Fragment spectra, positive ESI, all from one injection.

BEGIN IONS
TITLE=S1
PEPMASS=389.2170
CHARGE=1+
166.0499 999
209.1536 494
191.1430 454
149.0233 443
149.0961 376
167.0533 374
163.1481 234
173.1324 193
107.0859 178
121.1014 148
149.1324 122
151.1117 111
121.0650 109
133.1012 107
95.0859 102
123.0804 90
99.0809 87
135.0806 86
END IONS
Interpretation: Ion C19H33O8+, likely [M+H]+ of C19H32O8; structure open. Elutes at 2.3 min.
Assigned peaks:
209.1536: C13H21O2+
191.1430: C13H19O+
173.1324: C13H17+
163.1481: C12H19+
151.1117: C10H15O+
149.1324: C11H17+
149.0961: C10H13O+
149.0233: C8H5O3+
135.0806: C9H11O+
133.1012: C10H13+
123.0804: C8H11O+
121.1014: C9H13+
121.0650: C8H9O+
107.0859: C8H11+
99.0809: C6H11O+
95.0859: C7H11+

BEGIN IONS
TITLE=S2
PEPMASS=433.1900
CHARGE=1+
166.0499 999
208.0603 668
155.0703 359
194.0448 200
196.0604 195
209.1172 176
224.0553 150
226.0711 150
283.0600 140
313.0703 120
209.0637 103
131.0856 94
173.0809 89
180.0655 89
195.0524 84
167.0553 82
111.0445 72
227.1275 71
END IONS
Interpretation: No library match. No confident formula. Low-mass fragments fit 131.0856 C10H11+, 111.0445 C6H7O2+. Elutes at 2.3 min.

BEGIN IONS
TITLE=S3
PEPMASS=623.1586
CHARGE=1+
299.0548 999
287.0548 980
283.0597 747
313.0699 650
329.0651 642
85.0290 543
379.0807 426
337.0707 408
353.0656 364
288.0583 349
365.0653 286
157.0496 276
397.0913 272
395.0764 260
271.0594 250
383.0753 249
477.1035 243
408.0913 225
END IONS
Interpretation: Ion C28H31O16+, likely [M+H]+ of C28H30O16; structure open. Elutes at 2.4 min.
Assigned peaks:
477.1035: C22H21O12+
408.0913: C15H20O13+•
397.0913: C21H17O8+
395.0764: C21H15O8+
383.0753: C20H15O8+
379.0807: C21H15O7+
365.0653: C20H13O7+
353.0656: C19H13O7+
337.0707: C19H13O6+
329.0651: C17H13O7+
313.0699: C17H13O6+
299.0548: C16H11O6+
287.0548: C15H11O6+
283.0597: C16H11O5+
271.0594: C15H11O5+
157.0496: C7H9O4+
85.0290: C4H5O2+

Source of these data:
Sample origin: Zea mays
MS platform: Q-Exactive
Study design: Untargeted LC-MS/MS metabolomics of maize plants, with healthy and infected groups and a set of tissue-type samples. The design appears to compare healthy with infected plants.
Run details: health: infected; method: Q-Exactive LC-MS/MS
Data set: 3D-Maize I
